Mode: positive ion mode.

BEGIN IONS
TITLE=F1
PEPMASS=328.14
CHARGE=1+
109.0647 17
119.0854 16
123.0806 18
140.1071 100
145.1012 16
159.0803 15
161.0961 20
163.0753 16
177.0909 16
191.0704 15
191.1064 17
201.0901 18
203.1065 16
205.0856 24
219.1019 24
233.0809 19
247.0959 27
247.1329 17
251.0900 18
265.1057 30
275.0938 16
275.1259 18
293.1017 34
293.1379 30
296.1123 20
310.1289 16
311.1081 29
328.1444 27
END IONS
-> Small ions: 145.1012 C11H13+. No formula scored well. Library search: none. It comes off at 255 s.

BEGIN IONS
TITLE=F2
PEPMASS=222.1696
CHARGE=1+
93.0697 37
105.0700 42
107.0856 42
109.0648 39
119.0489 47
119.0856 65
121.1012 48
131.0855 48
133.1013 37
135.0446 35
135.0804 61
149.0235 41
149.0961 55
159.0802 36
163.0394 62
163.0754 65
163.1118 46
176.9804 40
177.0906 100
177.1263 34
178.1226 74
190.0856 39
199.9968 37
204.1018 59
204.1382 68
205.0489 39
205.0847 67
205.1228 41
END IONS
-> No formula scored well. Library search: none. It comes off at 255 s.

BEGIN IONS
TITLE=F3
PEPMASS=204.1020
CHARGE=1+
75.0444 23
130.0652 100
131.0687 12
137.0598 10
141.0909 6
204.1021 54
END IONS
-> Small ions: 130.0652 C9H8N+. Commonly read as 130.0652 (indole methylene), though other structures fit. No formula scored well. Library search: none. It comes off at 262 s.

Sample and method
Source given for the study: environmental samples
Mass spectrometer: Q Exactive
Study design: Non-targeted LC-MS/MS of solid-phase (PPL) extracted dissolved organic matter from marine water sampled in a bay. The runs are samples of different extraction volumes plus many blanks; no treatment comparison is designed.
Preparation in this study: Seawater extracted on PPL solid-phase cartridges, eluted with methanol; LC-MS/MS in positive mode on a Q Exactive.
Extract: PPL solid-phase extraction
Method: positive mode
Material: seawater dissolved organic matter
Title: Marine DOM Hawaii K-Bay Survey
